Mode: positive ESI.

{"SpectrumId": "F1", "Charge": "1+", "ParentMz": 345.1847, "x": [327.1739, 203.0856, 143.1065, 125.0959, 309.1636, 102.0913, 255.1170, 327.0850, 215.0361, 137.0597], "rel_int": [999, 885, 526, 513, 467, 346, 294, 286, 215, 201], "ann": ["C24H23O+", "C16H11+", "C8H15O2+", "", "C24H21+", "", "C20H15+", "", "", "C8H9O2+"]}
Annotation: Best ion formula, uncertain: C24H25O2+. Another ion of the same compound would help confirm this. Estimated probability 0.69. RT = 0.9 min

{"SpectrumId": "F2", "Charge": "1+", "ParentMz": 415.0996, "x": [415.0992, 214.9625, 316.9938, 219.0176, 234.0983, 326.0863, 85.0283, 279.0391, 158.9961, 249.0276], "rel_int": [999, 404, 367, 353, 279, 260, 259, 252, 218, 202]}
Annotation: Small ions: 85.0283 C4H5O2+. RT = 0.3 min

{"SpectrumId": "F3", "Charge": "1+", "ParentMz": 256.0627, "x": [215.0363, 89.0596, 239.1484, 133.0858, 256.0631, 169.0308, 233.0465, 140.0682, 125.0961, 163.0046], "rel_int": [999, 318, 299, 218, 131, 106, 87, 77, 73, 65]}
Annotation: Likely iron adduct ion: FeC10H18NO3+. Estimated probability 0.64. RT = 0.9 min

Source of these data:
Source given for the study: built environment
Acquired on: Q Exactive
Extract: 50% ethanol
Method: C18 positive ESI Q Exactive Plus
Study: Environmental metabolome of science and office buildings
